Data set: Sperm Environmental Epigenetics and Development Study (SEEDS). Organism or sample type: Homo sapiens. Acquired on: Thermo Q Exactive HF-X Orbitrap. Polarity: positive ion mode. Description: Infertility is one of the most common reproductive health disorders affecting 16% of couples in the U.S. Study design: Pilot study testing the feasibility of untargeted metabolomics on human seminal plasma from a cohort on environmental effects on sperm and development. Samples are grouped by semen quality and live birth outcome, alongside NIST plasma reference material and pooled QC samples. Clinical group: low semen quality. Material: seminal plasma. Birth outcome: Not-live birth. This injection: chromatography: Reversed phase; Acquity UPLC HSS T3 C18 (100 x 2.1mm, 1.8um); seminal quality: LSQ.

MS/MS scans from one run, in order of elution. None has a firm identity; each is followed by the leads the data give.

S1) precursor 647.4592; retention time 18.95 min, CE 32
(57.070,126) [C4H9+]
(71.934,31)
(71.944,13)
(91.054,21) [C7H7+]
(147.117,240) [C11H15+]
(161.133,21) [C12H17+]
(189.164,31) [C14H21+]
(235.052,180) [C12H12O3P+]
(291.114,170) [C16H20O3P+]
(291.183,15)
(329.169,16)
(347.177,149) [C20H28O3P+]
(367.150,12)
(385.227,36)
(403.239,17)
(441.292,181)
(591.396,33) [C38H56O3P+]
(647.458,1000) [C42H64O3P+ precursor]
Call: Tentatively Irgafos 168, CC(C)(C)c1ccc(OP(Oc2ccc(C(C)(C)C)cc2C(C)(C)C)Oc2ccc(C(C)(C)C)cc2C(C)(C)C)c(C(C)(C)C)c1 (C42H63O3P, [M+H]+). Class: Benzene and substituted derivatives.
Chance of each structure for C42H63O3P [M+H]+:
- Irgafos 168, CC(C)(C)c1ccc(OP(Oc2ccc(C(C)(C)C)cc2C(C)(C)C)Oc2ccc(C(C)(C)C)cc2C(C)(C)C)c(C(C)(C)C)c1: 50%
- tris(3,5-ditert-butylphenyl) phosphite, CC(C)(C)c1cc(OP(Oc2cc(C(C)(C)C)cc(C(C)(C)C)c2)Oc2cc(C(C)(C)C)cc(C(C)(C)C)c2)cc(C(C)(C)C)c1: 7%
- none of these: 43%

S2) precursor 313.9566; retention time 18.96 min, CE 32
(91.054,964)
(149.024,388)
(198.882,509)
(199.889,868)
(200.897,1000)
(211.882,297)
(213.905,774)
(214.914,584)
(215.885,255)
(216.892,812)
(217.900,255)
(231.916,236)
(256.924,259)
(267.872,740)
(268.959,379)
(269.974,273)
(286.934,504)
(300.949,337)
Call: Reads as inorganic or metal-containing ion.

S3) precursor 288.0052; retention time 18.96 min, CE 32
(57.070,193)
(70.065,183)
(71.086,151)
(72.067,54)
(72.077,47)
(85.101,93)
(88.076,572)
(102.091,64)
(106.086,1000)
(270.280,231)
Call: Low-mass fragments fit 85.101 C6H13+, 71.086 C5H11+, 70.065 C4H8N+, 57.070 C4H9+. Commonly read as 70.065 (proline immonium), though other structures fit. The spectrum may be mixed.

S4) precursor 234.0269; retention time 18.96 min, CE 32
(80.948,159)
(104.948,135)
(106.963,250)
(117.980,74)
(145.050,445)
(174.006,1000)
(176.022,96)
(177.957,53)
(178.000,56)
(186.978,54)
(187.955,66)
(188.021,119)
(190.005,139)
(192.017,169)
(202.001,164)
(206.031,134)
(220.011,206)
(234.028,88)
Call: Losses from the precursor: CO to 206.031, CH4O to 202.001, C2H2O to 192.017, C2H4O2 to 174.006. Low-mass fragments fit 145.050 C6H9O4+. Candidate ion formulas, none certain: C6H9N3O5P+, score 0.08.

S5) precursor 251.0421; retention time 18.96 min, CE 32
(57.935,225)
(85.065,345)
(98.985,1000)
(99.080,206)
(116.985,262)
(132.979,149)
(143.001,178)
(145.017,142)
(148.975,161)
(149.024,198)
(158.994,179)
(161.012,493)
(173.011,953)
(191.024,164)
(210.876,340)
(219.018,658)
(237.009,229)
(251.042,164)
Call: Low-mass fragments fit 99.080 C6H11O+, 85.065 C5H9O+. The spectrum may be mixed.

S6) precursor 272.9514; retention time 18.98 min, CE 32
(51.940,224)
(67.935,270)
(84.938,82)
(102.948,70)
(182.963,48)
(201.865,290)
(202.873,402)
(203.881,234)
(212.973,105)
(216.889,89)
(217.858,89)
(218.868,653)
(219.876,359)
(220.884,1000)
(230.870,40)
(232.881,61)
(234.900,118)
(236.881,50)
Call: Reads as inorganic or metal-containing ion. The spectrum may be mixed.

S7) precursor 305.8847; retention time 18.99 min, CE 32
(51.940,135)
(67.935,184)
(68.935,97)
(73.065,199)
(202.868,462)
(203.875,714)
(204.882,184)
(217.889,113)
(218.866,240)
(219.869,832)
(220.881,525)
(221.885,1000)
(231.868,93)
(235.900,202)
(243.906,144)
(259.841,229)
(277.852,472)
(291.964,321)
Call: Reads as inorganic or metal-containing ion. The spectrum may be mixed.

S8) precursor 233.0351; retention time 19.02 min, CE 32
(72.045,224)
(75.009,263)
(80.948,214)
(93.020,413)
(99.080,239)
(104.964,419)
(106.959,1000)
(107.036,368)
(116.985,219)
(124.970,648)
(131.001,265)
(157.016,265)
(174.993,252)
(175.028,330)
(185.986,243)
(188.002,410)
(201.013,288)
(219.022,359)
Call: Low-mass fragments fit 72.045 C3H6NO+. The spectrum may be mixed.

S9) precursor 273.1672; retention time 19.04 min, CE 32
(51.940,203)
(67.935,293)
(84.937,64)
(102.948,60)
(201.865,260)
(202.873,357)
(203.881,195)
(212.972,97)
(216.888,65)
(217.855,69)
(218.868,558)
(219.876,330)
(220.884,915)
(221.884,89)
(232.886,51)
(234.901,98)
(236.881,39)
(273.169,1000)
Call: Reads as inorganic or metal-containing ion. The spectrum may be mixed.

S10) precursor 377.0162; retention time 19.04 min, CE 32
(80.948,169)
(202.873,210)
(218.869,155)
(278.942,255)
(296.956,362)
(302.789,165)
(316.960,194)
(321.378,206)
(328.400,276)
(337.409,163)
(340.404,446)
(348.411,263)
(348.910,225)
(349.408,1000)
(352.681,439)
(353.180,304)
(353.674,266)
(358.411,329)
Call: Reads as inorganic or metal-containing ion. This scan alone may not settle the call.

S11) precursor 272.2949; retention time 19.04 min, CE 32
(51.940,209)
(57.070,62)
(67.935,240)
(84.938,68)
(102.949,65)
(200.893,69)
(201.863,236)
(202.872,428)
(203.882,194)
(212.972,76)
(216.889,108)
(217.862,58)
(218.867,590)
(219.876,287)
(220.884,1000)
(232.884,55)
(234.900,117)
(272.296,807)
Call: Reads as inorganic or metal-containing ion. The spectrum may be mixed.

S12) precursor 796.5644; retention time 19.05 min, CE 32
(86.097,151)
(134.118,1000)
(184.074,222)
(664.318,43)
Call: Low-mass fragments fit 134.118 C6H16NO2+, 86.097 C5H12N+.

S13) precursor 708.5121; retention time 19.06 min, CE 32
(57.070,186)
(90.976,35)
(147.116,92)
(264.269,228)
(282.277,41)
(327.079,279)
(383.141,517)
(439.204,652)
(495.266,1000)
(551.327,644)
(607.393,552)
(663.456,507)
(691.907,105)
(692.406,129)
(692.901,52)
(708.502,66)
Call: Losses from the precursor: C2H7N to 663.456. Low-mass fragments fit 57.070 C4H9+.

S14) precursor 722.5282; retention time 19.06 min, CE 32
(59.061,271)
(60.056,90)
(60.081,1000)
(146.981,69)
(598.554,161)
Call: Low-mass fragments fit 60.081 C3H10N+, 59.061 C2H7N2+.

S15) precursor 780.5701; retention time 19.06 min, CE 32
(100.112,56) [C6H14N+]
(118.123,1000) [C6H16NO+]
Call: Ion formula probably C43H84KNO6P+. Another ion of the same compound would help confirm this.

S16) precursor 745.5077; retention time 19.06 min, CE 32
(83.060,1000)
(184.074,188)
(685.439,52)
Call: Low-mass fragments fit 83.060 C4H7N2+. Candidate ion formulas, none certain: C39H70N4NaO8+, score 0.17.

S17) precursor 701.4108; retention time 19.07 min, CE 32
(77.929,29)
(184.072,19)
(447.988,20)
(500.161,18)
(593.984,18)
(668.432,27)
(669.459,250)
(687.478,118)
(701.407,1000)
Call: Ion formula probably C42H63KO4P+. Another ion of the same compound would help confirm this.

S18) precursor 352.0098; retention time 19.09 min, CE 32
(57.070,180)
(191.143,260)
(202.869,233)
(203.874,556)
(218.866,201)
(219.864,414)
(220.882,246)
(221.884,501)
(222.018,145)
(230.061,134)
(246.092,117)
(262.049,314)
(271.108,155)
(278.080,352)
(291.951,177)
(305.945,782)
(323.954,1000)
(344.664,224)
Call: Reads as inorganic or metal-containing ion. The spectrum may be mixed.

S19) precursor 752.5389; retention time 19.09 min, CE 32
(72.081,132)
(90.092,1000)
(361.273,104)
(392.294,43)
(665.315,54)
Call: Low-mass fragments fit 90.092 C4H12NO+, 72.081 C4H10N+.

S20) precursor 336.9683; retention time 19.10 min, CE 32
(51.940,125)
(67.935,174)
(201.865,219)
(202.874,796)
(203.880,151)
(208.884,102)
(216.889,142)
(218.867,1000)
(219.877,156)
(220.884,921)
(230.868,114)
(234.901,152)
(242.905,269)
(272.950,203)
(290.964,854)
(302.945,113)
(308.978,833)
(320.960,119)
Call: Reads as inorganic or metal-containing ion. The spectrum may be mixed.

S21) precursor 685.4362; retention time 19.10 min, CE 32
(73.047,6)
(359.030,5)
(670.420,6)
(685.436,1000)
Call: Ion formula C42H63NaO4P+; adduct and structure open. Another ion of the same compound would help confirm this.

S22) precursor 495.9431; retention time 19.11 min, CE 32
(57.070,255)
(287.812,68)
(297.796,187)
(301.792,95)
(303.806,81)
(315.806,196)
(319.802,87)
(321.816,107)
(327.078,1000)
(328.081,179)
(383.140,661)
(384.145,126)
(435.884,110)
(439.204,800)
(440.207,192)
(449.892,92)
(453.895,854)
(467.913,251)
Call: Reads as inorganic or metal-containing ion. This scan alone may not settle the call.

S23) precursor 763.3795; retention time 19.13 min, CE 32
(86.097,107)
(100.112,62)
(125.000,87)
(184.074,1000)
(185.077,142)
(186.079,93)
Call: Low-mass fragments fit 100.112 C6H14N+, 86.097 C5H12N+. The spectrum may be mixed.

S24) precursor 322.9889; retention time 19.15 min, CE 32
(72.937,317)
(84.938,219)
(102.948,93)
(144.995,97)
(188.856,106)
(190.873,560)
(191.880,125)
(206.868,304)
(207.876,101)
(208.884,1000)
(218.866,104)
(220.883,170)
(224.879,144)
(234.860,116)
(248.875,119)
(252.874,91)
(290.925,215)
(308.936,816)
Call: Reads as inorganic or metal-containing ion. The spectrum may be mixed.

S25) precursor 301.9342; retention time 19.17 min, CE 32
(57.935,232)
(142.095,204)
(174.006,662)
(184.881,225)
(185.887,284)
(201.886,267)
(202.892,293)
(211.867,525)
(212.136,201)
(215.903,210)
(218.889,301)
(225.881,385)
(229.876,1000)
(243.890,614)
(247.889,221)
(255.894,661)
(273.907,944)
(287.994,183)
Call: Reads as inorganic or metal-containing ion. The spectrum may be mixed.
